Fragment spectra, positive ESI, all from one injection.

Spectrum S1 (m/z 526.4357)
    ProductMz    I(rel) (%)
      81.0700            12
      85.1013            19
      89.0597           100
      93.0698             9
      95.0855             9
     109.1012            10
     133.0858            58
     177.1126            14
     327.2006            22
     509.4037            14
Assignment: Fragments with one fitting formula: 109.1012 C8H13+, 95.0855 C7H11+, 93.0698 C7H9+, 89.0597 C4H9O2+, 85.1013 C6H13+, 81.0700 C6H9+. No formula scored well. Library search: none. tR 6.8 min.

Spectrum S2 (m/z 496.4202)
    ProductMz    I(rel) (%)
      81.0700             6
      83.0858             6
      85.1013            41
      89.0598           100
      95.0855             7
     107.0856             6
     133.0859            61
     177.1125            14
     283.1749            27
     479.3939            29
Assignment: [M+NH4]+ of C26H54O7; a weak lead is 3,6,9,12,15,18-Hexaoxadotriacontan-1-ol, CCCCCCCCCCCCCCOCCOCCOCCOCCOCCOCCO or something close to it. Class: Organooxygen compounds. Estimated probability 0.57. tR 6.8 min.
Fragment ions: 479.3939 C26H55O7+ | 283.1749 C12H27O7+ | 107.0856 C8H11+ | 95.0855 C7H11+ | 85.1013 C6H13+ | 83.0858 C6H11+ | 81.0700 C6H9+
Candidates for C26H54O7 [M+NH4]+, with the chance of each: 3,6,9,12,15,18-Hexaoxadotriacontan-1-ol, CCCCCCCCCCCCCCOCCOCCOCCOCCOCCOCCO: 0.57 | none of these: 0.43

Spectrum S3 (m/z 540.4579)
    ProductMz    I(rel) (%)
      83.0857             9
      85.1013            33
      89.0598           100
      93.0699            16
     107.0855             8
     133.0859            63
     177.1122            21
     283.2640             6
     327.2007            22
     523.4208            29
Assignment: Fragments with one fitting formula: 107.0855 C8H11+, 93.0699 C7H9+, 89.0598 C4H9O2+, 85.1013 C6H13+, 83.0857 C6H11+. No formula scored well. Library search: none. tR 6.8 min.

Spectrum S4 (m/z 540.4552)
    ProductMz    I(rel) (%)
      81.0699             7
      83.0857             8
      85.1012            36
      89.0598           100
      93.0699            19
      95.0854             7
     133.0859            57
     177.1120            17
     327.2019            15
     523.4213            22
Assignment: Fragments with one fitting formula: 95.0854 C7H11+, 93.0699 C7H9+, 89.0598 C4H9O2+, 85.1012 C6H13+, 83.0857 C6H11+, 81.0699 C6H9+. No formula scored well. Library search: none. tR 6.8 min.

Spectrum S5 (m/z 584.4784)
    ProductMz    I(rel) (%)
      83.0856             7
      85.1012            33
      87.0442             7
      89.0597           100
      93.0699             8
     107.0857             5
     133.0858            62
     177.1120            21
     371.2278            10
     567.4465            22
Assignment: Fragments with one fitting formula: 107.0857 C8H11+, 93.0699 C7H9+, 89.0597 C4H9O2+, 87.0442 C4H7O2+, 85.1012 C6H13+, 83.0856 C6H11+. No formula scored well. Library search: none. tR 6.8 min.

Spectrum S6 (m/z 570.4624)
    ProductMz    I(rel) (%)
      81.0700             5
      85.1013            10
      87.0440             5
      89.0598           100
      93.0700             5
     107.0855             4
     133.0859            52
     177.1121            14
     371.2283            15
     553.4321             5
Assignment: Fragments with one fitting formula: 93.0700 C7H9+, 89.0598 C4H9O2+, 85.1013 C6H13+. No formula scored well. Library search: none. tR 6.8 min.

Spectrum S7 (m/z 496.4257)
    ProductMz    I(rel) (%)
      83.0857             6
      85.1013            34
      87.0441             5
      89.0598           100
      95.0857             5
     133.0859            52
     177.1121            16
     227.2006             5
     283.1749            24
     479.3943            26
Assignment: Fragments with one fitting formula: 89.0598 C4H9O2+, 85.1013 C6H13+, 83.0857 C6H11+. No formula scored well. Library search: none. tR 6.8 min.

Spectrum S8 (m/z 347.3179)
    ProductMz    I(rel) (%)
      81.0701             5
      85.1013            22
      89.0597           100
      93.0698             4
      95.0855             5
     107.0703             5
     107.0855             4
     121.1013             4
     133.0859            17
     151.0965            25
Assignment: [M+H]+ of C20H42O4; a weak lead is 2-[2-(2-tetradecoxyethoxy)ethoxy]ethanol, CCCCCCCCCCCCCCOCCOCCOCCO or something close to it. Estimated probability 0.52. tR 6.8 min.
Fragment ions: 151.0965 C6H15O4+ | 107.0703 C4H11O3+ | 95.0855 C7H11+ | 85.1013 C6H13+ | 81.0701 C6H9+
Candidates for C20H42O4 [M+H]+, with the chance of each: 2-[2-(2-tetradecoxyethoxy)ethoxy]ethanol, CCCCCCCCCCCCCCOCCOCCOCCO: 0.41 | none of these: 0.59

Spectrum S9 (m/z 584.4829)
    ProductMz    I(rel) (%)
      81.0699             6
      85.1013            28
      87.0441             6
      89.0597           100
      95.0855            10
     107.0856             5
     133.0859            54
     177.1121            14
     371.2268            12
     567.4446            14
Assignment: Fragments with one fitting formula: 107.0856 C8H11+, 95.0855 C7H11+, 89.0597 C4H9O2+, 87.0441 C4H7O2+, 85.1013 C6H13+, 81.0699 C6H9+. No formula scored well. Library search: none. tR 6.8 min.

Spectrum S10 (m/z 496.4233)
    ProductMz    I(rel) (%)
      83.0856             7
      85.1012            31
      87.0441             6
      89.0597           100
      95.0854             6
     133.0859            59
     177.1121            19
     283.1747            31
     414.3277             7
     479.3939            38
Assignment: [M+NH4]+ of C26H54O7; a weak lead is 3,6,9,12,15,18-Hexaoxadotriacontan-1-ol, CCCCCCCCCCCCCCOCCOCCOCCOCCOCCOCCO or something close to it. Estimated probability 0.58. tR 6.8 min.
Fragment ions: 479.3939 C26H55O7+ | 283.1747 C12H27O7+ | 95.0854 C7H11+ | 87.0441 C4H7O2+ | 85.1012 C6H13+ | 83.0856 C6H11+
Candidates for C26H54O7 [M+NH4]+, with the chance of each: 3,6,9,12,15,18-Hexaoxadotriacontan-1-ol, CCCCCCCCCCCCCCOCCOCCOCCOCCOCCOCCO: 0.58 | none of these: 0.42

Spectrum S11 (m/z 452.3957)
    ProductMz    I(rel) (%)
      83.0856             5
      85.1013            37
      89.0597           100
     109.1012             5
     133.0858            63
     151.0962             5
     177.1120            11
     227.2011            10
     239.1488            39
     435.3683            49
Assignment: [M+NH4]+ of C24H50O6; a weak lead is CCCCCCCCCCCCCCOCCOCCOCCOCCOCCO or something close to it. Estimated probability 0.52. tR 6.9 min.
Fragment ions: 435.3683 C24H51O6+ | 239.1488 C10H23O6+ | 227.2011 C14H27O2+ | 151.0962 C6H15O4+ | 109.1012 C8H13+ | 85.1013 C6H13+ | 83.0856 C6H11+
Candidates for C24H50O6 [M+NH4]+, with the chance of each: CCCCCCCCCCCCCCOCCOCCOCCOCCOCCO: 0.52 | none of these: 0.48

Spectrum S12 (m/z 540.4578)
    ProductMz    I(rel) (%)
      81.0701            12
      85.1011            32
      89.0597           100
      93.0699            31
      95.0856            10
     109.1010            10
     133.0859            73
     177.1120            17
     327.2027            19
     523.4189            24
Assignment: Fragments with one fitting formula: 109.1010 C8H13+, 95.0856 C7H11+, 93.0699 C7H9+, 89.0597 C4H9O2+, 85.1011 C6H13+, 81.0701 C6H9+. No formula scored well. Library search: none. tR 6.9 min.

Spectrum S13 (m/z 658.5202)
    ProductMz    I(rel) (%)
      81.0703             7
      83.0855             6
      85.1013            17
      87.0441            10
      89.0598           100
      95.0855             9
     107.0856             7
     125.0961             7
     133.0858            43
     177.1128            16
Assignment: Fragments with one fitting formula: 107.0856 C8H11+, 95.0855 C7H11+, 89.0598 C4H9O2+, 87.0441 C4H7O2+, 85.1013 C6H13+, 83.0855 C6H11+, 81.0703 C6H9+. No formula scored well. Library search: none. tR 6.9 min.

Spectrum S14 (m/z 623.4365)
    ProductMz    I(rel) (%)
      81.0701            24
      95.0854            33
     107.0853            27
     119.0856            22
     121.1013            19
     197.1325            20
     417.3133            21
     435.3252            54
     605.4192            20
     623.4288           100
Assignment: Fragments with one fitting formula: 119.0856 C9H11+, 107.0853 C8H11+, 95.0854 C7H11+, 81.0701 C6H9+. No formula scored well. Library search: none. tR 6.9 min.

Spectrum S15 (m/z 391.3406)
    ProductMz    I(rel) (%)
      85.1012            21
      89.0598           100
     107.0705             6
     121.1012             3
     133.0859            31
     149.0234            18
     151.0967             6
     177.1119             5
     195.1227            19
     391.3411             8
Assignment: [M+H]+ of C22H46O5; a weak lead is 2-[2-[2-(2-tetradecoxyethoxy)ethoxy]ethoxy]ethanol, CCCCCCCCCCCCCCOCCOCCOCCOCCO or something close to it. Class: Organooxygen compounds. Estimated probability 0.70. tR 6.9 min.
Fragment ions: 391.3411 precursor | 195.1227 C8H19O5+ | 151.0967 C6H15O4+ | 107.0705 C4H11O3+ | 85.1012 C6H13+
Candidates for C22H46O5 [M+H]+, with the chance of each: 2-[2-[2-(2-tetradecoxyethoxy)ethoxy]ethoxy]ethanol, CCCCCCCCCCCCCCOCCOCCOCCOCCO: 0.70 | none of these: 0.30

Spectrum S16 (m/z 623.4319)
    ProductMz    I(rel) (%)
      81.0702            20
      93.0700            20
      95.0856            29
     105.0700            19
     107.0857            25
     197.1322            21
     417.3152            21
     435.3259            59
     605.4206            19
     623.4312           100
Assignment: Best ion formula, uncertain: C39H59O6+. Estimated probability 0.58. tR 6.9 min.
Fragment ions: 623.4312 precursor | 605.4206 C39H57O5+ | 435.3259 C30H43O2+ | 417.3152 C30H41O+ | 197.1322 C15H17+ | 107.0857 C8H11+ | 105.0700 C8H9+ | 95.0856 C7H11+ | 93.0700 C7H9+ | 81.0702 C6H9+

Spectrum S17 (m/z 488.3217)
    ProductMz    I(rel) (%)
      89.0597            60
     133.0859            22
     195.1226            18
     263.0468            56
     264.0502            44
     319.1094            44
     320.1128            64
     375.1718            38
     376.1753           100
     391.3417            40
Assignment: Fragments with one fitting formula: 89.0597 C4H9O2+. No formula scored well. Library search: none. tR 6.9 min.

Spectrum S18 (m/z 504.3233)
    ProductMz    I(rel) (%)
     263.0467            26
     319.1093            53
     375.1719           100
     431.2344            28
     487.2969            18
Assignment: Tentatively CC(C)(C)c1cc2c(c(C(C)(C)C)c1)OP(=O)(O)Oc1c(cc(C(C)(C)C)cc1C(C)(C)C)C2 (C29H43O4P, [M+NH4]+). Estimated probability 0.63. tR 6.9 min.
Fragment ions: 487.2969 C29H44O4P+ | 431.2344 C25H36O4P+ | 375.1719 C21H28O4P+ | 319.1093 C17H20O4P+ | 263.0467 C13H12O4P+
Candidates for C29H43O4P [M+NH4]+, with the chance of each: CC(C)(C)c1cc2c(c(C(C)(C)C)c1)OP(=O)(O)Oc1c(cc(C(C)(C)C)cc1C(C)(C)C)C2: 0.63 | none of these: 0.37

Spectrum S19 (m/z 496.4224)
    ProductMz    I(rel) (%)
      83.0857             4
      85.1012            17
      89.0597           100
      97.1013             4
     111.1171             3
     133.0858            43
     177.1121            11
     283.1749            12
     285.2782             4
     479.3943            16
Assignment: [M+NH4]+ of C26H54O7; a weak lead is 3,6,9,12,15,18-Hexaoxadotriacontan-1-ol, CCCCCCCCCCCCCCOCCOCCOCCOCCOCCOCCO or something close to it. Estimated probability 0.59. tR 7.0 min.
Fragment ions: 479.3943 C26H55O7+ | 283.1749 C12H27O7+ | 85.1012 C6H13+
Candidates for C26H54O7 [M+NH4]+, with the chance of each: 3,6,9,12,15,18-Hexaoxadotriacontan-1-ol, CCCCCCCCCCCCCCOCCOCCOCCOCCOCCOCCO: 0.59 | none of these: 0.41

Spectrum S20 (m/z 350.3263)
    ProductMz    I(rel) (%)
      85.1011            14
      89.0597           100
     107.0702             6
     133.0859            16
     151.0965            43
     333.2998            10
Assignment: [M+NH4]+ of C19H40O4; a weak lead is 2-[2-(2-tridecoxyethoxy)ethoxy]ethanol, CCCCCCCCCCCCCOCCOCCOCCO or something close to it. Class: Organooxygen compounds. Estimated probability 0.55. tR 7.0 min.
Fragment ions: 333.2998 C19H41O4+ | 151.0965 C6H15O4+ | 107.0702 C4H11O3+ | 85.1011 C6H13+
Candidates for C19H40O4 [M+NH4]+, with the chance of each: 2-[2-(2-tridecoxyethoxy)ethoxy]ethanol, CCCCCCCCCCCCCOCCOCCOCCO: 0.55 | 2-[2-[2-(11-methyldodecoxy)ethoxy]ethoxy]ethanol, CC(C)CCCCCCCCCCOCCOCCOCCO: 0.07 | none of these: 0.38

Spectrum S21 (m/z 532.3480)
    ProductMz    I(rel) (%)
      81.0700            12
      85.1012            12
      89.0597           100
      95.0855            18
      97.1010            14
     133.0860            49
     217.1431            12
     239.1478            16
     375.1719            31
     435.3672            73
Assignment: [M+NH4]+ of C24H50O9S; a weak lead is CCCCCCCCCCCCCCOCCOCCOCCOCCOCCOS(=O)(=O)O or something close to it. Estimated probability 0.67. tR 7.0 min.
Fragment ions: 435.3672 C24H51O6+ | 217.1431 C11H21O4+ | 97.1010 C7H13+ | 95.0855 C7H11+ | 89.0597 C4H9O2+ | 85.1012 C6H13+ | 81.0700 C6H9+
Candidates for C24H50O9S [M+NH4]+, with the chance of each: CCCCCCCCCCCCCCOCCOCCOCCOCCOCCOS(=O)(=O)O: 0.67 | none of these: 0.33

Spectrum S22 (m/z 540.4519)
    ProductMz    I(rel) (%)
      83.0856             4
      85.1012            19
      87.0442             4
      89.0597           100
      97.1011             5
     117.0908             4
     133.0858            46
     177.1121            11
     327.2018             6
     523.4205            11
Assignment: Fragments with one fitting formula: 89.0597 C4H9O2+, 85.1012 C6H13+. No formula scored well. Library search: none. tR 7.0 min.

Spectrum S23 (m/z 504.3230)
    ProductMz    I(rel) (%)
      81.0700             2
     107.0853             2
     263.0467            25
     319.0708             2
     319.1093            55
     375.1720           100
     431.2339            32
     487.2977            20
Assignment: Tentatively CC(C)(C)c1cc2c(c(C(C)(C)C)c1)OP(=O)(O)Oc1c(cc(C(C)(C)C)cc1C(C)(C)C)C2 (C29H43O4P, [M+NH4]+). Estimated probability 0.63. tR 7.0 min.
Fragment ions: 487.2977 C29H44O4P+ | 431.2339 C25H36O4P+ | 375.1720 C21H28O4P+ | 319.1093 C17H20O4P+ | 263.0467 C13H12O4P+
Candidates for C29H43O4P [M+NH4]+, with the chance of each: CC(C)(C)c1cc2c(c(C(C)(C)C)c1)OP(=O)(O)Oc1c(cc(C(C)(C)C)cc1C(C)(C)C)C2: 0.63 | none of these: 0.37

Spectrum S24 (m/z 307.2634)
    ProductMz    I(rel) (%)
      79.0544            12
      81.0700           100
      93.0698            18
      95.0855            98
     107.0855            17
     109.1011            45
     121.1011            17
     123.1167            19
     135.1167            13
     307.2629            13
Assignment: Likely formula C20H34O2 ([M+H]+, ion C20H35O2+). Estimated probability 0.97. tR 7.0 min.
Fragment ions: 307.2629 precursor | 135.1167 C10H15+ | 123.1167 C9H15+ | 109.1011 C8H13+ | 107.0855 C8H11+ | 95.0855 C7H11+ | 93.0698 C7H9+ | 81.0700 C6H9+ | 79.0544 C6H7+

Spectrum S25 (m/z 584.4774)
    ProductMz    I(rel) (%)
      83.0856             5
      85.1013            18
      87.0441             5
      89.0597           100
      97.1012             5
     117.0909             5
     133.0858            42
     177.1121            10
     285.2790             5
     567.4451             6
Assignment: Fragments with one fitting formula: 117.0909 C6H13O2+, 97.1012 C7H13+, 89.0597 C4H9O2+, 87.0441 C4H7O2+, 85.1013 C6H13+. No formula scored well. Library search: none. tR 7.1 min.

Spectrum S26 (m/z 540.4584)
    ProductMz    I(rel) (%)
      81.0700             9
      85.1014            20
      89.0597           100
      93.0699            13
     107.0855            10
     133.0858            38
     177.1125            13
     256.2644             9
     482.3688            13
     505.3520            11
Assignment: Fragments with one fitting formula: 107.0855 C8H11+, 93.0699 C7H9+, 89.0597 C4H9O2+, 85.1014 C6H13+, 81.0700 C6H9+. No formula scored well. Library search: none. tR 7.1 min.

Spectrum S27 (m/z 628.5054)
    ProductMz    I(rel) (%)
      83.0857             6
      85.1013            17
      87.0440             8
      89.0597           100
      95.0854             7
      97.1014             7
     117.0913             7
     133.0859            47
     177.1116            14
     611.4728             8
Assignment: Fragments with one fitting formula: 117.0913 C6H13O2+, 97.1014 C7H13+, 95.0854 C7H11+, 89.0597 C4H9O2+, 87.0440 C4H7O2+, 85.1013 C6H13+, 83.0857 C6H11+. No formula scored well. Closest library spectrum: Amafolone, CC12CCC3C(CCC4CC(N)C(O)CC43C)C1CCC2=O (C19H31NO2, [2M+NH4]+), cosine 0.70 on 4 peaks; too weak to name it. tR 7.1 min.

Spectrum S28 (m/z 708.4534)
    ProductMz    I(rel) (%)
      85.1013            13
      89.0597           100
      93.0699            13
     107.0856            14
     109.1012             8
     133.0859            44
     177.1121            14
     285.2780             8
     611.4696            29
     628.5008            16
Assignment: [M+NH4]+ of C32H66O13S; a weak lead is CCCCCCCCCCCCCCOCCOCCOCCOCCOCCOCCOCCOCCOCCOS(=O)(=O)O or something close to it. Estimated probability 0.55. tR 7.1 min.
Fragment ions: 285.2780 C18H37O2+ | 177.1121 C8H17O4+ | 109.1012 C8H13+ | 107.0856 C8H11+ | 93.0699 C7H9+ | 89.0597 C4H9O2+ | 85.1013 C6H13+
Candidates for C32H66O13S [M+NH4]+, with the chance of each: CCCCCCCCCCCCCCOCCOCCOCCOCCOCCOCCOCCOCCOCCOS(=O)(=O)O: 0.55 | none of these: 0.45

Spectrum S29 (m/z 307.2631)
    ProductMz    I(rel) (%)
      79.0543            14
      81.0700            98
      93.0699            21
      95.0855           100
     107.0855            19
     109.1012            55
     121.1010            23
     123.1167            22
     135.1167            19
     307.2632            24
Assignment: Likely formula C20H34O2 ([M+H]+, ion C20H35O2+). Class: Fatty Acyls. Estimated probability 0.96. tR 7.1 min.
Fragment ions: 307.2632 precursor | 135.1167 C10H15+ | 123.1167 C9H15+ | 109.1012 C8H13+ | 107.0855 C8H11+ | 95.0855 C7H11+ | 93.0699 C7H9+ | 81.0700 C6H9+ | 79.0543 C6H7+

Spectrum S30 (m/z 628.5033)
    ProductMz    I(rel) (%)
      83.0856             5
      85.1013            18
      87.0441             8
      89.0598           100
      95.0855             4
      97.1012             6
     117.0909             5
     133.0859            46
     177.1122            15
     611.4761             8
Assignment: [M+NH4]+ of C32H66O10; a weak lead is CCCCCCCCCCCCCCOCCOCCOCCOCCOCCOCCOCCOCCOCCO or something close to it. Estimated probability 0.61. tR 7.2 min.
Fragment ions: 177.1122 C8H17O4+ | 117.0909 C6H13O2+ | 97.1012 C7H13+ | 95.0855 C7H11+ | 89.0598 C4H9O2+ | 87.0441 C4H7O2+ | 85.1013 C6H13+ | 83.0856 C6H11+
Candidates for C32H66O10 [M+NH4]+, with the chance of each: CCCCCCCCCCCCCCOCCOCCOCCOCCOCCOCCOCCOCCOCCO: 0.61 | none of these: 0.39

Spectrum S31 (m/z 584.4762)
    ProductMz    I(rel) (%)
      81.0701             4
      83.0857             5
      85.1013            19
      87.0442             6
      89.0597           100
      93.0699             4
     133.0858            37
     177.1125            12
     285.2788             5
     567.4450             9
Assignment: Best ion formula, uncertain: C30H66NO9+. This scan alone may not settle the call. Estimated probability 0.64. tR 7.2 min.
Fragment ions: 567.4450 C30H63O9+ | 285.2788 C18H37O2+ | 177.1125 C8H17O4+ | 93.0699 C7H9+ | 89.0597 C4H9O2+ | 87.0442 C4H7O2+ | 85.1013 C6H13+ | 83.0857 C6H11+ | 81.0701 C6H9+

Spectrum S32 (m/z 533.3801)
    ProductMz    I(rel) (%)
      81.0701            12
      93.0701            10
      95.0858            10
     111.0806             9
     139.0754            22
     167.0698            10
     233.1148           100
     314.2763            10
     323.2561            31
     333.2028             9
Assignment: Fragments with one fitting formula: 111.0806 C7H11O+, 95.0858 C7H11+, 93.0701 C7H9+, 81.0701 C6H9+. No formula scored well. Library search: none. tR 7.3 min.

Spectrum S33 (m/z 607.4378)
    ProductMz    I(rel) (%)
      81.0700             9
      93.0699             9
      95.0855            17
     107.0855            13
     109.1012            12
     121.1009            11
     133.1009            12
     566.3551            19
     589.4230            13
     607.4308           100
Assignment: Fragments with one fitting formula: 109.1012 C8H13+, 107.0855 C8H11+, 95.0855 C7H11+, 93.0699 C7H9+, 81.0700 C6H9+. No formula scored well. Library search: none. tR 7.3 min.

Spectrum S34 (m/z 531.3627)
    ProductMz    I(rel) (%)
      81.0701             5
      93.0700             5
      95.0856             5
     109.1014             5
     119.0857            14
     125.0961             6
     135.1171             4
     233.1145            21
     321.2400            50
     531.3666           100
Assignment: Fragments with one fitting formula: 135.1171 C10H15+, 119.0857 C9H11+, 109.1014 C8H13+, 95.0856 C7H11+, 93.0700 C7H9+, 81.0701 C6H9+. No formula scored well. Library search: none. tR 7.4 min.

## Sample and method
Source given for the study: Homo sapiens
Mass spectrometer: Q Exactive
Sample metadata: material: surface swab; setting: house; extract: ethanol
Project: Homechem LCMS data
